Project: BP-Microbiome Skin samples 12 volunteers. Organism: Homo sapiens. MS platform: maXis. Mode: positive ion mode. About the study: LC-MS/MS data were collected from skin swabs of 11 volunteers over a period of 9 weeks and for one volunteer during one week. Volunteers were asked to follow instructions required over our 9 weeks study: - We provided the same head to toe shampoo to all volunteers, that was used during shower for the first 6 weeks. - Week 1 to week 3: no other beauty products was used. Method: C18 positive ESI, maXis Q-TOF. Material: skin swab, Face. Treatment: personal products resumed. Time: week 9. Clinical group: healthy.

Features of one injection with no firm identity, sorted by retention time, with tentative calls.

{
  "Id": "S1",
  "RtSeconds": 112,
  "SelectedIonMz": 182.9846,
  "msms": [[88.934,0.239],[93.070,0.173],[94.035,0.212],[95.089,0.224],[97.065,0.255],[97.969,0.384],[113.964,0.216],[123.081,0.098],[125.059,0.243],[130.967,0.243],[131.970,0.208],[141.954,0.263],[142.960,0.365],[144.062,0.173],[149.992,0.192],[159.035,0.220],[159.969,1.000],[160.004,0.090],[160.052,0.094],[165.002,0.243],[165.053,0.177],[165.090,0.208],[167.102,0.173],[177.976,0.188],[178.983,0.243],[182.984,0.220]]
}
Reads as inorganic or metal-containing ion. This scan alone may not settle the call.

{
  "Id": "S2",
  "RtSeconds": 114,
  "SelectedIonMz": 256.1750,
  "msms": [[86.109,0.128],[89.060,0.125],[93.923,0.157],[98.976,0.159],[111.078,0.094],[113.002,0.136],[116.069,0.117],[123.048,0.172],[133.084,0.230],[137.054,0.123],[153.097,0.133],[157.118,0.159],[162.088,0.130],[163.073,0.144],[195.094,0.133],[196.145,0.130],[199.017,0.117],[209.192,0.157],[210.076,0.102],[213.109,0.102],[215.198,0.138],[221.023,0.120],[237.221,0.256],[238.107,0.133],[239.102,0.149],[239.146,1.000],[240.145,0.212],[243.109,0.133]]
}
Composition C10H26NO6+; not identified further. This scan alone may not settle the call. Much of the strong signal is not assigned to this ion.

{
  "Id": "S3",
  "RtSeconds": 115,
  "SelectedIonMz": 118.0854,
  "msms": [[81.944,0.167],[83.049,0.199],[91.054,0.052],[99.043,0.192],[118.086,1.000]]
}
Ion formula probably C5H12NO2+. This scan alone may not settle the call.

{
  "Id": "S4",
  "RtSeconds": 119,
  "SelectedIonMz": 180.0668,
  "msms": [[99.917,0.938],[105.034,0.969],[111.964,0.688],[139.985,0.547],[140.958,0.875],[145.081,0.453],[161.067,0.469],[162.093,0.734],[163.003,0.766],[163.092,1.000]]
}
Composition C9H10NO3+; not identified further. This scan alone may not settle the call. Much of the strong signal is not assigned to this ion.

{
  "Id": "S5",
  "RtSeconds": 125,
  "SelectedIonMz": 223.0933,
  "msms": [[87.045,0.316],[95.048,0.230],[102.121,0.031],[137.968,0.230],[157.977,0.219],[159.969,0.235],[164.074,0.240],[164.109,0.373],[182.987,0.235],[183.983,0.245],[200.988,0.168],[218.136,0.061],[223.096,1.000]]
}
Ion formula probably C10H16NaO4+. This ion alone may not settle the call.

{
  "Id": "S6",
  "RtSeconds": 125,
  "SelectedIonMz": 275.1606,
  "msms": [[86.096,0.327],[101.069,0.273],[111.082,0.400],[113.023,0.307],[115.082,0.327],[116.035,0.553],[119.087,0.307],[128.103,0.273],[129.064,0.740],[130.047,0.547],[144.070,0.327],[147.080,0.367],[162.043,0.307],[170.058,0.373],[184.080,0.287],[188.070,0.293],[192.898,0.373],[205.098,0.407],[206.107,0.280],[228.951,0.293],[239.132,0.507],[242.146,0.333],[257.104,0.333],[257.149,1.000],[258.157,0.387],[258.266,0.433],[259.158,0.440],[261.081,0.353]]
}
Losses from the precursor: H2O to 257.149. Low-mass fragments fit 111.082 C7H11O+, 86.096 C5H12N+. Often a marker: 86.096 (leucine or isoleucine immonium); isomers are possible.

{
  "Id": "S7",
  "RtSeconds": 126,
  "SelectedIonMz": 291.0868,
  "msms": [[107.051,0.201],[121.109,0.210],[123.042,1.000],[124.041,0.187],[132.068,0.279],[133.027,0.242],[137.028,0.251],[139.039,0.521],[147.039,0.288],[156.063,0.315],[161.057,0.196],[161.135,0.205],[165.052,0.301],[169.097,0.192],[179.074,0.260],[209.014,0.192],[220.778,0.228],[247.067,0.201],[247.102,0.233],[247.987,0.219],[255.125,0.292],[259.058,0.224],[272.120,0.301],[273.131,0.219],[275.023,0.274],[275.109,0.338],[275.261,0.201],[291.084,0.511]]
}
Ion formula probably C15H15O6+. Much of the strong signal is not assigned to this ion.

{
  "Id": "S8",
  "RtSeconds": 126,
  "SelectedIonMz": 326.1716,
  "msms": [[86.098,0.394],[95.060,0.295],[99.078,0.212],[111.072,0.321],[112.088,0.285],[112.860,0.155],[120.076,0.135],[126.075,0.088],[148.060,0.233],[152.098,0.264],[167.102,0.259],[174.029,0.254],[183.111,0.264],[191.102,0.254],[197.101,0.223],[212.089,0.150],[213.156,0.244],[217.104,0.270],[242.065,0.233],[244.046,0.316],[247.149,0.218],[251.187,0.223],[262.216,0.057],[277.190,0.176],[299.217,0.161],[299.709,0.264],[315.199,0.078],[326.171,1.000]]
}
Ion formula probably C15H24N3O5+. This scan alone may not settle the call.

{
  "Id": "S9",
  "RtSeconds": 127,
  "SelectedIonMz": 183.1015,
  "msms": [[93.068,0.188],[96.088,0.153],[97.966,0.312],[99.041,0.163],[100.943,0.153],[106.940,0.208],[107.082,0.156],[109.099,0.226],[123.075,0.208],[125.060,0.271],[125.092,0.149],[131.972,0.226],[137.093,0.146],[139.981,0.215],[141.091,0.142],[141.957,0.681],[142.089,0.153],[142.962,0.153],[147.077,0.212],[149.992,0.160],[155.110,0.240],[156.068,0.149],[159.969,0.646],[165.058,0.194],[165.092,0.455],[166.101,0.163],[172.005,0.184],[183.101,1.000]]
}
Ion formula probably C10H15O3+. Much of the strong signal is not assigned to this ion.

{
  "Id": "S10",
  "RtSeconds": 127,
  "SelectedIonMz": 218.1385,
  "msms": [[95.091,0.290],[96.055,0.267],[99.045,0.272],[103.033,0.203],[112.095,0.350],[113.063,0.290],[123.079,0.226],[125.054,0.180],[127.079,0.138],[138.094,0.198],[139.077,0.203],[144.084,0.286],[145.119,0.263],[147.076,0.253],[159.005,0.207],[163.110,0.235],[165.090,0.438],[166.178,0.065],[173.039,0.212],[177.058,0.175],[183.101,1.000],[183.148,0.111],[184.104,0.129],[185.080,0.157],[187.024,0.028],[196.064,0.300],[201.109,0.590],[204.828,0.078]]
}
Composition C10H20NO4+; not identified further. Much of the strong signal is not assigned to this ion.

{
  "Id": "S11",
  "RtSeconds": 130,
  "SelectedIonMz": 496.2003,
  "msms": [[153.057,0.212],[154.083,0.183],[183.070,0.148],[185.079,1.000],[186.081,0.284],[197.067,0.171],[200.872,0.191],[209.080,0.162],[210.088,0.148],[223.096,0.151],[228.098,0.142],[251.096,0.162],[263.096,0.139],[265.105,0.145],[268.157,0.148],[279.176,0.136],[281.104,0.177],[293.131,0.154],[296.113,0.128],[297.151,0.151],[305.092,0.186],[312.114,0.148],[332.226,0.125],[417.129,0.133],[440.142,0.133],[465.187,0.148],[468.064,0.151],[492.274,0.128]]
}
Ion formula probably C20H34NO13+. This scan alone may not settle the call.

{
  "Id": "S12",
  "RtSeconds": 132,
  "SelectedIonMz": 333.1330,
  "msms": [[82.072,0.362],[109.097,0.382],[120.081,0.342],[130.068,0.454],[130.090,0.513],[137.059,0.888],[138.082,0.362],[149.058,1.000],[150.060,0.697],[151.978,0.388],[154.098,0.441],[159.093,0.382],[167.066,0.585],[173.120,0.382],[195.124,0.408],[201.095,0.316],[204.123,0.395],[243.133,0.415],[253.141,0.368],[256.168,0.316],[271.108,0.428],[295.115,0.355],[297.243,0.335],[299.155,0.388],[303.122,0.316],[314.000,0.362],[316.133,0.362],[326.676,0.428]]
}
Losses from the precursor: CH2O to 303.122. Low-mass fragments fit 120.081 C8H10N+. Often a marker: 120.081 (phenylalanine immonium); isomers are possible.

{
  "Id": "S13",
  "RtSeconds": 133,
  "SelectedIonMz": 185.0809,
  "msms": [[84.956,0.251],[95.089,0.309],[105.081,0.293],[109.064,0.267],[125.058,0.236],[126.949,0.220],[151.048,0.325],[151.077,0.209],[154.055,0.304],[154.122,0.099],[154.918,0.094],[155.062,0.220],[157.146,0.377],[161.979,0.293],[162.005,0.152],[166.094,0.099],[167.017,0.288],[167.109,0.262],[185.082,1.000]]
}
Ion formula probably C9H13O4+. This scan alone may not settle the call. Much of the strong signal is not assigned to this ion.

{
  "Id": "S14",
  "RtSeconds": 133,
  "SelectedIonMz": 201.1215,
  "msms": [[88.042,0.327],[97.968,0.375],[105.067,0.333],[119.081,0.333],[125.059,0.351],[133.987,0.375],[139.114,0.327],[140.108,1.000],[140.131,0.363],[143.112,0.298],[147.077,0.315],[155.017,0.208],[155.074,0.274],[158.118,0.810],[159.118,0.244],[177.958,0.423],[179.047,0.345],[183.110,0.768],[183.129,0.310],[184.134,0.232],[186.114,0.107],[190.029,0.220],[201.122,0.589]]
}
Composition C9H17N2O3+; not identified further. This scan alone may not settle the call.

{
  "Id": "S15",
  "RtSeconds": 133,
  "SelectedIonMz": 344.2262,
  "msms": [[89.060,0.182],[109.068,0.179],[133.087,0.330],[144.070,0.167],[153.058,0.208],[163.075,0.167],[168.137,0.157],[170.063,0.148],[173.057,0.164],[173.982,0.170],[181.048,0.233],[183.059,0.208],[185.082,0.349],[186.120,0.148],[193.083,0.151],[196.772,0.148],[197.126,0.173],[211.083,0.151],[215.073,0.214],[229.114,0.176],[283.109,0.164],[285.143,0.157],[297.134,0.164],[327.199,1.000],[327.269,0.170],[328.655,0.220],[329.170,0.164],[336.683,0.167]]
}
Composition C14H34NO8+; not identified further. This scan alone may not settle the call. Much of the strong signal is not assigned to this ion.

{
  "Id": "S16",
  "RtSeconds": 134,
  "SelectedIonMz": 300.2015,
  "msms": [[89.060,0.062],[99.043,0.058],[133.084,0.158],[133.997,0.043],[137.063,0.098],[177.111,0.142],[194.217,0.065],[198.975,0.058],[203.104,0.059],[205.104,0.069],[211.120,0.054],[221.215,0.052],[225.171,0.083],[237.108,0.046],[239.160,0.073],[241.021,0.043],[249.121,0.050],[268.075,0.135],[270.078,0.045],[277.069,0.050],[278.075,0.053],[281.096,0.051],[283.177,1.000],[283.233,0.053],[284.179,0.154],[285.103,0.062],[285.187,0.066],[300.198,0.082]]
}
Ion formula probably C12H30NO7+. This ion alone may not settle the call.
Assigned peaks: m/z 89.060 C4H9O2+; m/z 99.043 C5H7O2+; m/z 283.177 C12H27O7+ loss of NH3; m/z 300.198 precursor

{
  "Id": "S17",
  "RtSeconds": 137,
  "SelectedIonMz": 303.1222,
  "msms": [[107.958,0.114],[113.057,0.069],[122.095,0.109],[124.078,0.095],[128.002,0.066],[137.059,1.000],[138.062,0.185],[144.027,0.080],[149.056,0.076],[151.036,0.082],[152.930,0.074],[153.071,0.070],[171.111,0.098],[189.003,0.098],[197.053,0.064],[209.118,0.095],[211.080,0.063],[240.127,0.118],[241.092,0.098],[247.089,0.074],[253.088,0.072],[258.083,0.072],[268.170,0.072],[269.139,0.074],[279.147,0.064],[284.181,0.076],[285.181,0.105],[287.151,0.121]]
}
Ion formula probably C17H19O5+.
Assigned peaks: m/z 137.059 C8H9O2+ loss of C9H10O3; m/z 153.071 C12H9+ loss of C5H10O5; m/z 253.088 C16H13O3+ loss of CH6O2

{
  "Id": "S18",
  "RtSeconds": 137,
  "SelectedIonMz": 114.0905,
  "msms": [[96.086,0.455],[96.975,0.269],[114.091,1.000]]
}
Ion formula probably C6H12NO+. This scan alone may not settle the call.

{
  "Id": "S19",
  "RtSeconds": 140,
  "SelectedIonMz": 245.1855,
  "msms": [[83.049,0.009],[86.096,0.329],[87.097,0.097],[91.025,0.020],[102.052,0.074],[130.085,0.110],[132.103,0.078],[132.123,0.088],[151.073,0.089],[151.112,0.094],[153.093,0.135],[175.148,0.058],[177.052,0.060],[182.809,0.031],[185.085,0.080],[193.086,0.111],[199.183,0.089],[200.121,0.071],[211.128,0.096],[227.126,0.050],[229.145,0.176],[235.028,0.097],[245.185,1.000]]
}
Ion formula probably C12H25N2O3+.
